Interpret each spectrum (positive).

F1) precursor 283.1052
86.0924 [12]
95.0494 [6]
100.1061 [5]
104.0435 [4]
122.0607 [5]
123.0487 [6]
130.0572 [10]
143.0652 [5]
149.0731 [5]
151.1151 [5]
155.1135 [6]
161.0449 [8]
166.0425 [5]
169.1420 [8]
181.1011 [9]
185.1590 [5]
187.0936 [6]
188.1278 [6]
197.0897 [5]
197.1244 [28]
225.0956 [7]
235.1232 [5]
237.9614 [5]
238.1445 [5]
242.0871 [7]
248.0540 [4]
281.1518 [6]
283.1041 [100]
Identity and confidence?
The ion is C14H16N2NaO3+. Another ion of the same compound would help confirm this. Observed at 1.5 min.

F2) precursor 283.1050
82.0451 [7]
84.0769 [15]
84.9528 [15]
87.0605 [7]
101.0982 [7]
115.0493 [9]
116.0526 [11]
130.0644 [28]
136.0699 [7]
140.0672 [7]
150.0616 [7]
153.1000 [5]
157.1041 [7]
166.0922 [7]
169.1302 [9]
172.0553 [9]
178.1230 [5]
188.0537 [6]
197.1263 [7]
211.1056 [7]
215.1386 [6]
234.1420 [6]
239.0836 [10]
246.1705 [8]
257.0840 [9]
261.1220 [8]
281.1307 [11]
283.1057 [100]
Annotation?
The ion is C14H16N2NaO3+. Another ion of the same compound would help confirm this. Observed at 1.5 min.

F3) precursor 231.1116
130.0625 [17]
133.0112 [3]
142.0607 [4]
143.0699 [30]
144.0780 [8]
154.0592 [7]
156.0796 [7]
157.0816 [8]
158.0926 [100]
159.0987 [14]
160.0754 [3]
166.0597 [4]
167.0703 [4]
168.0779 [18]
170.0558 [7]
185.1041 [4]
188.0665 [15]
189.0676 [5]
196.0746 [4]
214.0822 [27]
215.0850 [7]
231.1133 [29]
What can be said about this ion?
The ion is C13H15N2O2+. A better scan would help confirm this. Much of the strong signal is not assigned to this ion. Observed at 1.7 min.

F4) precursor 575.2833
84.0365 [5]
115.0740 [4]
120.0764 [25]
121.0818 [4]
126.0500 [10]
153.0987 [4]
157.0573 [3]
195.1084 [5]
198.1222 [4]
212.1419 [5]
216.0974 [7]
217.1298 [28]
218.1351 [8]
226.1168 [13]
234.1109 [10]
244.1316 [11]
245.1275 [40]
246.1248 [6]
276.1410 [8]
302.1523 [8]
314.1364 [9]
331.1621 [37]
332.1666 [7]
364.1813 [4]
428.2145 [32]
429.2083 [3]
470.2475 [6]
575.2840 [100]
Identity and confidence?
Likely NC(=O)CCC(NC(=O)C1CCCN1C(=O)C1CCCN1C(=O)C(N)Cc1ccccc1)C(=O)NC(CO)C(=O)O or a close isomer (C27H38N6O8, [M+H]+). Class: Polypeptides. Observed at 1.7 min.
Chance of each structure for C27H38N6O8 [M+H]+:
NC(=O)CCC(NC(=O)C1CCCN1C(=O)C1CCCN1C(=O)C(N)Cc1ccccc1)C(=O)NC(CO)C(=O)O, p=72%
none of these, p=28%

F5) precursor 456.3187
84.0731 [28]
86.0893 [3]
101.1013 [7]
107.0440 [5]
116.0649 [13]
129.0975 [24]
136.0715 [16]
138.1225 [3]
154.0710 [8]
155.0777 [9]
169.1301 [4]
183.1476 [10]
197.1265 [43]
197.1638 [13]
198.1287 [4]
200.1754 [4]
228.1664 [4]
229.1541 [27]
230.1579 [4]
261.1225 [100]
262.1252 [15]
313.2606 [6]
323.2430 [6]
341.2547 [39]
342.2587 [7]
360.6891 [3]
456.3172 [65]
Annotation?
Ion formula probably C22H42N5O5+. A better scan would help confirm this. Observed at 1.6 min.

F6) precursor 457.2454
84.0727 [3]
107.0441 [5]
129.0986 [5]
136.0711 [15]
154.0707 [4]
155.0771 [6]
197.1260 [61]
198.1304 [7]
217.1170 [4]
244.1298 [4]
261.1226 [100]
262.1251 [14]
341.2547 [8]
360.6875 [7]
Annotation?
Tentatively Mabetailiamide, CC(C)C1NC(=O)C2CCCN2C(=O)C(Cc2ccc(O)cc2)NC(=O)C2CCCN2C1=O or a related isomer (C24H32N4O5, [M+H]+). Class: Carboxylic acids and derivatives. Observed at 1.5 min.
Chance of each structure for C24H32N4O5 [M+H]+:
Mabetailiamide, CC(C)C1NC(=O)C2CCCN2C(=O)C(Cc2ccc(O)cc2)NC(=O)C2CCCN2C1=O, p=54%
none of these, p=46%

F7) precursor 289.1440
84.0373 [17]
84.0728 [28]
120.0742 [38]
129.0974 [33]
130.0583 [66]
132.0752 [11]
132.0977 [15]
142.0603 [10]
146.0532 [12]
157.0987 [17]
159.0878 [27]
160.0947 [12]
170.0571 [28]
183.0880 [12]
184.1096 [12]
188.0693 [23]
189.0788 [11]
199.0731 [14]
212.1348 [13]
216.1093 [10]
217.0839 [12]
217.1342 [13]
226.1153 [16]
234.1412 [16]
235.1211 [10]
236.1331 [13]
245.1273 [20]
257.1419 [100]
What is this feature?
Ion formula probably C17H21O4+. The call may need more than this one scan. Much of the strong signal is not assigned to this ion. Observed at 1.7 min.

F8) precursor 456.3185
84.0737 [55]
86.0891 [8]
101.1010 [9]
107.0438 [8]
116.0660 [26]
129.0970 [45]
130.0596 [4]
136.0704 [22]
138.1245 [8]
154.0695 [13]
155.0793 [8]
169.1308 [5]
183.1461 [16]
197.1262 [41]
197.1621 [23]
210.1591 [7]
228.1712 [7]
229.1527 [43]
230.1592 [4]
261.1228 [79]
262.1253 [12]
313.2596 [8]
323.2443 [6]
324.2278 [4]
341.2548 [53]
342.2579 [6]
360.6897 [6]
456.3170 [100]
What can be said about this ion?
Ion formula probably C22H42N5O5+. A better scan would help confirm this. Observed at 1.6 min.

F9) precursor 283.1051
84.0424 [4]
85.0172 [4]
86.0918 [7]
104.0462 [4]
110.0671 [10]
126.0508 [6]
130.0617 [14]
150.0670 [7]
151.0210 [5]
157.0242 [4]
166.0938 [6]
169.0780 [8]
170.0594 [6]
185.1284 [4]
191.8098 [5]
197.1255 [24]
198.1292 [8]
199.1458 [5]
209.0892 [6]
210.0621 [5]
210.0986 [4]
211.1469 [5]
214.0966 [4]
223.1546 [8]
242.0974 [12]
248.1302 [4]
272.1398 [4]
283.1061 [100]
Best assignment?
The ion is C14H16N2NaO3+. Another ion of the same compound would help confirm this. Observed at 1.5 min.

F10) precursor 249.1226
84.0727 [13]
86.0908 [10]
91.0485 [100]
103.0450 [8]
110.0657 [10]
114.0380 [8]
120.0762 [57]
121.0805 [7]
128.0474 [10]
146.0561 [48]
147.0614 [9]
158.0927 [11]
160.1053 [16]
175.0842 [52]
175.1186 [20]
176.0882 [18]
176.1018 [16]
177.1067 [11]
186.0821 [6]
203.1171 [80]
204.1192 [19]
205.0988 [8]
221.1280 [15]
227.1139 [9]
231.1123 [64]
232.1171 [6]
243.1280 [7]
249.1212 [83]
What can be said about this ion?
Ion formula probably C13H17N2O3+. Much of the strong signal is not assigned to this ion. Observed at 1.5 min.

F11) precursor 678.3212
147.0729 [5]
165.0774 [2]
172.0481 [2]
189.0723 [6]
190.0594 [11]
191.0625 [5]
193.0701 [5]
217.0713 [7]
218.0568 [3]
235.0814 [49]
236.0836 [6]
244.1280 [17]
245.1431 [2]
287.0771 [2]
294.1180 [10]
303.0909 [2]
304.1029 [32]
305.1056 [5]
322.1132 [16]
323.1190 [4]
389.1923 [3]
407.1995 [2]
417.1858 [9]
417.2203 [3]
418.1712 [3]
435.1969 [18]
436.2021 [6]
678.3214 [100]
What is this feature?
Ion formula probably C29H44N9O10+. Observed at 1.5 min.

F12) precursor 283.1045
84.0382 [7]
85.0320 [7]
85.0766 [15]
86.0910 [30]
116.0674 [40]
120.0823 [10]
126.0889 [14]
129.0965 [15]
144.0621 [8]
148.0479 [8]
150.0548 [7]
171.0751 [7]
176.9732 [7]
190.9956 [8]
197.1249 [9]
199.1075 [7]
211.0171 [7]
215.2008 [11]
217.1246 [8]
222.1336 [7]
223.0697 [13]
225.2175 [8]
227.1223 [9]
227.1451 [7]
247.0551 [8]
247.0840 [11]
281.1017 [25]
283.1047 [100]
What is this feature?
The ion is C14H16N2NaO3+. Another ion of the same compound would help confirm this. Observed at 1.5 min.

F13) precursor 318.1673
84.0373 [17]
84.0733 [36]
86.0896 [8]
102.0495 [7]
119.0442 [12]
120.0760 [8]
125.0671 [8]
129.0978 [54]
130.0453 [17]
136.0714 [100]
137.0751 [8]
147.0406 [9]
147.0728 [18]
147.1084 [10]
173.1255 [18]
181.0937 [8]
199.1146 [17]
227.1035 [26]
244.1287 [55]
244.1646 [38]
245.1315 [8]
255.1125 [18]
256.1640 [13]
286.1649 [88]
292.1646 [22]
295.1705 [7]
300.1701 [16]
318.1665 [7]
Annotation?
Ion formula probably C13H24N3O6+. A better scan would help confirm this. Observed at 1.6 min.

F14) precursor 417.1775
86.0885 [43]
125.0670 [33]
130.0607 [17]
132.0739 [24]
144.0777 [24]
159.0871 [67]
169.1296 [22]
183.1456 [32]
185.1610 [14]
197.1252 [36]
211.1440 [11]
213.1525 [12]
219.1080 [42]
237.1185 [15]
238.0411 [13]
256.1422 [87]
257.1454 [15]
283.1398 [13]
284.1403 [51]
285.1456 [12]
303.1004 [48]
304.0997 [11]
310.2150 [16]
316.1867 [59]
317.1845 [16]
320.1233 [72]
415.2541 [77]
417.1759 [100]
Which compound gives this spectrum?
Likely O=C(O)CC(NC(=O)C(Cc1c[nH]c2ccccc12)NC(=O)C1CCCN1)C(=O)O or a close isomer (C20H24N4O6, [M+H]+). Observed at 1.5 min.
Chance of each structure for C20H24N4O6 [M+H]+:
O=C(O)CC(NC(=O)C(Cc1c[nH]c2ccccc12)NC(=O)C1CCCN1)C(=O)O, p=75%
none of these, p=25%

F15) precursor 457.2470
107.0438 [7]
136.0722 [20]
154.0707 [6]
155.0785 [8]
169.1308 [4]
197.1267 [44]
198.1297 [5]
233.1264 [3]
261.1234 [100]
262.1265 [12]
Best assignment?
Tentatively Mabetailiamide, CC(C)C1NC(=O)C2CCCN2C(=O)C(Cc2ccc(O)cc2)NC(=O)C2CCCN2C1=O or a related isomer (C24H32N4O5, [M+H]+). Class: Carboxylic acids and derivatives. Observed at 1.5 min.
Chance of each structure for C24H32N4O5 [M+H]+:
Mabetailiamide, CC(C)C1NC(=O)C2CCCN2C(=O)C(Cc2ccc(O)cc2)NC(=O)C2CCCN2C1=O, p=53%
none of these, p=47%

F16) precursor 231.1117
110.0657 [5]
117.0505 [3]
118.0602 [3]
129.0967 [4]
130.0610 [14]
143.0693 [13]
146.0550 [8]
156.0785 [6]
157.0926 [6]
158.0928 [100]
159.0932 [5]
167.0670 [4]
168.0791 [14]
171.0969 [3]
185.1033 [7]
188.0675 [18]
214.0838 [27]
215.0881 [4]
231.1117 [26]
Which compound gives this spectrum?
Ion formula probably C13H15N2O2+. A better scan would help confirm this. Much of the strong signal is not assigned to this ion. Observed at 1.7 min.

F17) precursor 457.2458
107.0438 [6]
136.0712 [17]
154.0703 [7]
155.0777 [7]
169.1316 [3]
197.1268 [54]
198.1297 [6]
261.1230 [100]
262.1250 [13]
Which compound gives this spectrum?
Tentatively Mabetailiamide, CC(C)C1NC(=O)C2CCCN2C(=O)C(Cc2ccc(O)cc2)NC(=O)C2CCCN2C1=O or a related isomer (C24H32N4O5, [M+H]+). Class: Carboxylic acids and derivatives. Observed at 1.5 min.
Chance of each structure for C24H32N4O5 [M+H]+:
Mabetailiamide, CC(C)C1NC(=O)C2CCCN2C(=O)C(Cc2ccc(O)cc2)NC(=O)C2CCCN2C1=O, p=60%
none of these, p=40%

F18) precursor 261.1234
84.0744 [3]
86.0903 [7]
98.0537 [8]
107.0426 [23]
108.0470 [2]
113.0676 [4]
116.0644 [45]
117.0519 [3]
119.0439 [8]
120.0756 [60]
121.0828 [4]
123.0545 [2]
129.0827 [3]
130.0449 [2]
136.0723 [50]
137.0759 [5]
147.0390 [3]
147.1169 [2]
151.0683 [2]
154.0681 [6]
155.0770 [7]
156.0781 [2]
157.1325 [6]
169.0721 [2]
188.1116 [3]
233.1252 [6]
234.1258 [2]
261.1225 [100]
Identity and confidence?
Ion formula probably C14H17N2O3+. Much of the strong signal is not assigned to this ion. Observed at 1.7 min.

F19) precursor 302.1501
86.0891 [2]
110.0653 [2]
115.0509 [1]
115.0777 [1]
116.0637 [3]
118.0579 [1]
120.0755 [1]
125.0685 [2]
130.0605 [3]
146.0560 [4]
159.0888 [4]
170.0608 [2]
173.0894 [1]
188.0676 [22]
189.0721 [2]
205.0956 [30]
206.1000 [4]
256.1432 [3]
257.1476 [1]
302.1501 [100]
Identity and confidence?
Likely prolyltryptophan, O=C(O)C(Cc1c[nH]c2ccccc12)NC(=O)C1CCCN1 or a close isomer (C16H19N3O3, [M+H]+). Class: Carboxylic acids and derivatives. A better scan would help confirm this. Observed at 1.7 min.
Chance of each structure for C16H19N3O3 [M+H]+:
prolyltryptophan, O=C(O)C(Cc1c[nH]c2ccccc12)NC(=O)C1CCCN1, p=72%
none of these, p=28%

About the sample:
Species named by the depositors: Homo sapiens
Mass spectrometer: maXis
Preparation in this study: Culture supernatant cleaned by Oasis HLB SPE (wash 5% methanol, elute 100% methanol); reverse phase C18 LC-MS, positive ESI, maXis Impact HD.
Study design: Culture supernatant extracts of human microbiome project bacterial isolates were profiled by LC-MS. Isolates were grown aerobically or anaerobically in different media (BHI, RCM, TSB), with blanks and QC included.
Extract: SPE, 100% methanol elution
Material: culture supernatant
Method: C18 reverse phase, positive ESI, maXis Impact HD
Setting: aerobic
Medium: tryptic soy broth
Strain: Pseudomonas sp. HPB0071
Dataset: HMP cultures full set
